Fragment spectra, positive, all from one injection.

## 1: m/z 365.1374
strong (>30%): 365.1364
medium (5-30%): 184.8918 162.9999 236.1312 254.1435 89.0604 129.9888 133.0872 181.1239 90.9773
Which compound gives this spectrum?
Ion formula probably C20H22NaO5+. Another ion of the same compound would help confirm this. Eluted at 5.2 min.

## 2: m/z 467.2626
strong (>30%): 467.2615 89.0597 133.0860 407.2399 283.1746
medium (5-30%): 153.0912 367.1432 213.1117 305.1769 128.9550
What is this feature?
Neutral losses: C2H4O2 to 407.2399. No formula scored well. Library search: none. Eluted at 5.4 min.

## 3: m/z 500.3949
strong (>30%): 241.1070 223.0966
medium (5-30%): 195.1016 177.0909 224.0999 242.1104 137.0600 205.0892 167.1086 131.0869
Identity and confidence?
Tentative formulas, best first: C28H54NO6+, score 0.57. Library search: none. Eluted at 5.9 min.

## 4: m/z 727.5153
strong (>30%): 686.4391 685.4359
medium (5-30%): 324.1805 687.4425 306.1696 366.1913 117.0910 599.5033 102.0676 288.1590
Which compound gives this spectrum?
No formula scored well. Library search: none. Eluted at 5.9 min.

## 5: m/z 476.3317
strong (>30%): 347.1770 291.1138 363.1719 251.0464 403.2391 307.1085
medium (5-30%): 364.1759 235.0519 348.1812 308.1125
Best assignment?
Ion formula probably C28H47NO3P+. Eluted at 6.0 min.

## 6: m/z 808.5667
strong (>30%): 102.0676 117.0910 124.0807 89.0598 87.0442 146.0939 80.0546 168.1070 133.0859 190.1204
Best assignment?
No formula scored well. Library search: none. Eluted at 6.6 min.

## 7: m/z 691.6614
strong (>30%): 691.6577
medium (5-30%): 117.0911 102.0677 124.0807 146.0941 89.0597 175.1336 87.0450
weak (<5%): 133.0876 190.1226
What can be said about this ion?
No formula scored well. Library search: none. Eluted at 6.8 min.

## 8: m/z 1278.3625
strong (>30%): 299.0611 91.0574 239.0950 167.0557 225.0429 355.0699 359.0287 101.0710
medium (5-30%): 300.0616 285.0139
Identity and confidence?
Reads as siloxane background ion. Estimated probability 0.95. Eluted at 6.8 min.

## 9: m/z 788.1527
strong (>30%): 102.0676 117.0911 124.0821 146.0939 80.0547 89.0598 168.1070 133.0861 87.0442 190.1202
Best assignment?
No formula scored well. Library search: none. Eluted at 6.9 min.

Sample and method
Organism or sample type: Zea mays
MS platform: Q-Exactive
Preparation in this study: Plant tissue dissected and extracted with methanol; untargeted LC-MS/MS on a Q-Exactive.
Extract: methanol
Treatment: untreated control
Material: corn plant tissue
Study: Corn-Bacillus Interaction V
Repository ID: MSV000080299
